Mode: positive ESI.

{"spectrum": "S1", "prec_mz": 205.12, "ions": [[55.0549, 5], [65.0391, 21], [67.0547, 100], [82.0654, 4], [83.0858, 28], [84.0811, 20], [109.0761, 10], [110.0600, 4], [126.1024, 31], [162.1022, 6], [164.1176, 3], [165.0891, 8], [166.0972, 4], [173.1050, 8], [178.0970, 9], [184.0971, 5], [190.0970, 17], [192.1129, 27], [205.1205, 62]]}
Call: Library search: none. No formula scored well. Low-mass fragments fit 162.1022 C9H12N3+, 84.0811 C5H10N+, 83.0858 C6H11+, 67.0547 C5H7+, 65.0391 C5H5+, 55.0549 C4H7+. Possible markers: 84.0811 (lysine or pipecolate immonium). RT = 96 s

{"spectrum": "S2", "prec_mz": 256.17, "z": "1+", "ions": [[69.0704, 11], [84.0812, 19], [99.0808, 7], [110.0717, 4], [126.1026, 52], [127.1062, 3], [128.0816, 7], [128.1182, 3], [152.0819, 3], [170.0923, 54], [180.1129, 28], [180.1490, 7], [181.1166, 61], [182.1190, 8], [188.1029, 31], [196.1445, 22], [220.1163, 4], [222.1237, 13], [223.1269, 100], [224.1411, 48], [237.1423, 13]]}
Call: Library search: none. No formula scored well. Low-mass fragments fit 99.0808 C6H11O+, 84.0812 C5H10N+, 69.0704 C5H9+. Possible markers: 84.0812 (lysine or pipecolate immonium). RT = 111 s

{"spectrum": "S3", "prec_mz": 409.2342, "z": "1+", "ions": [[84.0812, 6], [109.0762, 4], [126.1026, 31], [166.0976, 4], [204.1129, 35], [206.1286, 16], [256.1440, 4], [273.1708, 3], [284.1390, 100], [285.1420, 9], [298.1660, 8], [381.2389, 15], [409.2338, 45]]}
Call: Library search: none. No formula scored well. Low-mass fragments fit 84.0812 C5H10N+. RT = 100 s

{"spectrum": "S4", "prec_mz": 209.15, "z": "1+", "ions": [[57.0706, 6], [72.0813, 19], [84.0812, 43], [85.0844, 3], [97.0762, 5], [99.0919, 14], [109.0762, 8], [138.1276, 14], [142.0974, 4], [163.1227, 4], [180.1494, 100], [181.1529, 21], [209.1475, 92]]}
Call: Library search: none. No formula scored well. Low-mass fragments fit 72.0813 C4H10N+, 57.0706 C4H9+. RT = 104 s

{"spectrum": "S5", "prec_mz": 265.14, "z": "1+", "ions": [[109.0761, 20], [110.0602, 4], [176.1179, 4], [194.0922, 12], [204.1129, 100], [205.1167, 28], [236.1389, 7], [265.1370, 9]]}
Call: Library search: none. No formula scored well. RT = 109 s

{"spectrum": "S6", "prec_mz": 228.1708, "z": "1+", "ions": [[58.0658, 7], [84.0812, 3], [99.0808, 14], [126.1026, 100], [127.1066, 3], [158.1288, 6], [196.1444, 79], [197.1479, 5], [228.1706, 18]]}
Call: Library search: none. No formula scored well. Low-mass fragments fit 158.1288 C7H16N3O+, 99.0808 C6H11O+, 58.0658 C3H8N+. RT = 117 s

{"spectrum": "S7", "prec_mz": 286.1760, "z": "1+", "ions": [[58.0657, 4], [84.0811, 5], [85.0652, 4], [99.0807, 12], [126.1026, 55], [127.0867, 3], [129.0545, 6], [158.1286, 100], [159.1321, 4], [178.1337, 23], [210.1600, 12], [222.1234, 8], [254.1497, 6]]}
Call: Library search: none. No formula scored well. Low-mass fragments fit 158.1286 C7H16N3O+, 99.0807 C6H11O+, 84.0811 C5H10N+. RT = 108 s

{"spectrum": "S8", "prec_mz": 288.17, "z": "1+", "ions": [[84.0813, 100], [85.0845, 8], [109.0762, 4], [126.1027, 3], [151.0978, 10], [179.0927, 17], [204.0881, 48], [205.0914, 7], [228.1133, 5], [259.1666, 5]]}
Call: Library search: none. No formula scored well. Low-mass fragments fit 151.0978 C7H11N4+, 84.0813 C5H10N+. Possible markers: 84.0813 (lysine or pipecolate immonium). RT = 112 s

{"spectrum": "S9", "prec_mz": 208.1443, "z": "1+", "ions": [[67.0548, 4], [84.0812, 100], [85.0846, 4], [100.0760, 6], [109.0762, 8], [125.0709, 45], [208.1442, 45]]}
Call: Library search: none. No formula scored well. Low-mass fragments fit 125.0709 C6H9N2O+, 109.0762 C6H9N2+, 100.0760 C5H10NO+, 84.0812 C5H10N+. Possible markers: 84.0812 (lysine or pipecolate immonium). RT = 102 s

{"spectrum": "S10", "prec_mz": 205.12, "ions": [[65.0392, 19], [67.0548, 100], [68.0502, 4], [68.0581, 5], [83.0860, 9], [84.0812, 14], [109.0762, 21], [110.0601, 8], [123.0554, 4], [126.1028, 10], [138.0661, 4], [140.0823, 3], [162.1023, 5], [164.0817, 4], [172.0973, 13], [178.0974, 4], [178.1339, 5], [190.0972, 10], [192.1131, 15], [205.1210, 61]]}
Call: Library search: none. No formula scored well. Low-mass fragments fit 172.0973 C8H14NO3+, 84.0812 C5H10N+, 83.0860 C6H11+, 67.0548 C5H7+, 65.0392 C5H5+. RT = 121 s

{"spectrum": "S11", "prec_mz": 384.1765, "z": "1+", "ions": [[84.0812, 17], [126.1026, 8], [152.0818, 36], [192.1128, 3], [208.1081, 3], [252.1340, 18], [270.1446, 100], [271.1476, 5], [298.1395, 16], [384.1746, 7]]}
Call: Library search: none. No formula scored well. Low-mass fragments fit 152.0818 C7H10N3O+, 84.0812 C5H10N+. Possible markers: 84.0812 (lysine or pipecolate immonium). RT = 121 s

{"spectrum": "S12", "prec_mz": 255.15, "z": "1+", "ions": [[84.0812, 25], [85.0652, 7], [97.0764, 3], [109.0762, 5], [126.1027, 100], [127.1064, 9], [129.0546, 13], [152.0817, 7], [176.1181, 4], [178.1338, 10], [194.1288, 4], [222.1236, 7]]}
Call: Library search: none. No formula scored well. Low-mass fragments fit 85.0652 C5H9O+, 84.0812 C5H10N+. Possible markers: 84.0812 (lysine or pipecolate immonium). RT = 103 s

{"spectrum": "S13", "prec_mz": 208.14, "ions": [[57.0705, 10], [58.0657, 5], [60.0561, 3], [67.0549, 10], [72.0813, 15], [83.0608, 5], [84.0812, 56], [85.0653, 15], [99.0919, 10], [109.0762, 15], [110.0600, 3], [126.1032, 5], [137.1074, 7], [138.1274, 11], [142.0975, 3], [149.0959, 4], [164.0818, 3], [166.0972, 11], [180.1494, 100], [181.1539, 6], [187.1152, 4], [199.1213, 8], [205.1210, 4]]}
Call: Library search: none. No formula scored well. Low-mass fragments fit 138.1274 C9H16N+. RT = 112 s

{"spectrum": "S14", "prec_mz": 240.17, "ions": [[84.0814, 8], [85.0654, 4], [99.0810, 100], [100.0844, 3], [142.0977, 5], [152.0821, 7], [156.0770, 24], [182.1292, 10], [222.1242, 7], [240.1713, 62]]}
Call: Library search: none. No formula scored well. Low-mass fragments fit 156.0770 C6H10N3O2+, 152.0821 C7H10N3O+, 142.0977 C6H12N3O+, 99.0810 C6H11O+, 84.0814 C5H10N+. RT = 106 s

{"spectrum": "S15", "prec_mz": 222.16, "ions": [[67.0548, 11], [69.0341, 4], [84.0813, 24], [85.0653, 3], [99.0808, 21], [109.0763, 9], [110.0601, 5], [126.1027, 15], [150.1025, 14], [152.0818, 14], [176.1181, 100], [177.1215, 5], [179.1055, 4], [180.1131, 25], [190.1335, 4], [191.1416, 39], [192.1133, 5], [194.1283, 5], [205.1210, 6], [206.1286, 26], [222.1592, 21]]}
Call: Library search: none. No formula scored well. Low-mass fragments fit 152.0818 C7H10N3O+, 150.1025 C8H12N3+, 110.0601 C6H8NO+, 109.0763 C6H9N2+, 99.0808 C6H11O+, 84.0813 C5H10N+, 67.0548 C5H7+. Possible markers: 84.0813 (lysine or pipecolate immonium). RT = 115 s

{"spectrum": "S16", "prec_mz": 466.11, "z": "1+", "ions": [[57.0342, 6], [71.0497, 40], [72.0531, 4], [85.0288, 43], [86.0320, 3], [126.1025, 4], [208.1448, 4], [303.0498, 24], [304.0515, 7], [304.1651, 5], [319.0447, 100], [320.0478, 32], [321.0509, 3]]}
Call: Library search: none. No formula scored well. Low-mass fragments fit 85.0288 C4H5O2+, 71.0497 C4H7O+, 57.0342 C3H5O+. RT = 115 s

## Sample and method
Species: Euphorbiaceae
Mass spectrometer: Q-Exactive Plus
Preparation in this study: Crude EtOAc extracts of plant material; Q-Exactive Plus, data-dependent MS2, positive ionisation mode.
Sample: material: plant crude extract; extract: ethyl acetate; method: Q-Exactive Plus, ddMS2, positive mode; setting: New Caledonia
Data set: New Caledonian Euphorbiaceae part1
